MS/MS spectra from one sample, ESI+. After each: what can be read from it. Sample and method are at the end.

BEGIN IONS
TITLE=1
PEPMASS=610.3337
184.0768 100 C12H10NO+
125.0015 65 C2H6O4P+
425.3247 46 C25H45O5+
85.0320 43
86.0990 40
610.3394 19 C28H53NO11P+ precursor
95.0871 16 C7H11+
98.9864 15
81.0732 14
87.0456 11 C4H7O2+
88.0418 10
109.1011 10 C8H13+
308.2912 10
169.1972 9 C12H25+
310.3062 9
85.1006 9 C6H13+
172.0620 8 C7H10NO4+
426.3295 7
END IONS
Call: Tentatively the lipid PS 22:1;O (C28H52NO11P, [M+H]+). A better scan would help confirm this. RT 3.9 min.

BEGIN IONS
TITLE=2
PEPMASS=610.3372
184.0749 100
425.3254 44 C25H45O5+
86.0989 42
85.0311 38
95.0875 30 C7H11+
81.0727 26
125.0041 21
93.0730 14
91.0556 13 C7H7+
83.0893 12
79.0563 9 C6H7+
126.0084 8
185.0840 8
96.0448 8 C5H6NO+
426.3222 7 C24H44NO5+
218.9577 7
472.3713 6
119.0981 6
END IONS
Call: Tentatively the lipid PS 22:1;O (C28H52NO11P, [M+H]+). A better scan would help confirm this. RT 3.9 min.

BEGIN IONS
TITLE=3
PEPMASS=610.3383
184.0755 100
85.0312 85
425.3274 49 C25H45O5+
95.0900 28
125.0022 28
81.0731 24
86.1004 20
91.0584 16
98.9865 16
308.3036 12
93.0737 10
283.2667 9 C18H35O2+
83.0499 8 C5H7O+
129.0678 8
281.3001 8
313.2746 8 C19H37O3+
84.0883 8
148.0430 7
END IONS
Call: Tentatively the lipid PS 22:1;O (C28H52NO11P, [M+H]+). A better scan would help confirm this. RT 3.8 min.

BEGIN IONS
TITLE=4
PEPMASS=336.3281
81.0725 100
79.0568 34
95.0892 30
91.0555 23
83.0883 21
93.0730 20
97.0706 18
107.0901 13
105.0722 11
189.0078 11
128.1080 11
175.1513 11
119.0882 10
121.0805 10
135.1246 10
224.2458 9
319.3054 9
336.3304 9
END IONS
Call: Not annotated. RT 3.9 min.

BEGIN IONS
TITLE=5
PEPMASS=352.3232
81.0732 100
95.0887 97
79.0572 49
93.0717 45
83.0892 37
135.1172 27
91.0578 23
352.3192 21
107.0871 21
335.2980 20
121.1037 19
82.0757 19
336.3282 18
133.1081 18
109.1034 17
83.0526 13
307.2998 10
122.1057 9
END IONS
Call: Tentative composition C22H42NO2+. Much of the strong signal is not assigned to this ion. RT 3.7 min.

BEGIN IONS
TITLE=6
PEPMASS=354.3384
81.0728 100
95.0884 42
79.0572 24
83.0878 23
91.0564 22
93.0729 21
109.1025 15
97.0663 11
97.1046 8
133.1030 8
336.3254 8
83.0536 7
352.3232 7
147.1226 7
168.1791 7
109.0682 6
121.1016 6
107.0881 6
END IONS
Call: Tentative composition C22H44NO2+. A better scan would help confirm this. Much of the strong signal is not assigned to this ion. RT 3.9 min.

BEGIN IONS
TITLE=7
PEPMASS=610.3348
184.0751 100
85.0305 38 C4H5O2+
125.0008 35 C2H6O4P+
425.3242 29 C25H45O5+
95.0885 26
83.0889 24
86.0989 19
98.9874 18
109.1027 17 C8H13+
111.0469 13
159.0693 13
81.0732 12
426.3353 10 C21H49NO5P+
88.0434 10
131.0848 10 C10H11+
155.0145 10
107.0516 8
130.0507 8 C5H8NO3+
END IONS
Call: Tentatively the lipid PS 22:1;O (C28H52NO11P, [M+H]+). A better scan would help confirm this. RT 3.9 min.

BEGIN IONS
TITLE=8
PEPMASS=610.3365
184.0762 100 C12H10NO+
425.3294 41 C25H45O5+
81.0731 25
125.0031 18
85.0307 17
86.0987 17
83.0898 13
610.3391 10 C28H53NO11P+ precursor
155.0094 9 C3H8O5P+
86.0633 8
95.0862 8 C7H11+
608.3980 7
426.3263 7
109.1033 7 C8H13+
467.3772 6
91.0600 6
98.9864 6
86.0339 6
END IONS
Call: Tentatively the lipid PS 22:1;O (C28H52NO11P, [M+H]+). RT 3.7 min.

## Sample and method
Listed for the study as a whole: Mus musculus, Leishmania major
Acquired on: maXis
Dataset: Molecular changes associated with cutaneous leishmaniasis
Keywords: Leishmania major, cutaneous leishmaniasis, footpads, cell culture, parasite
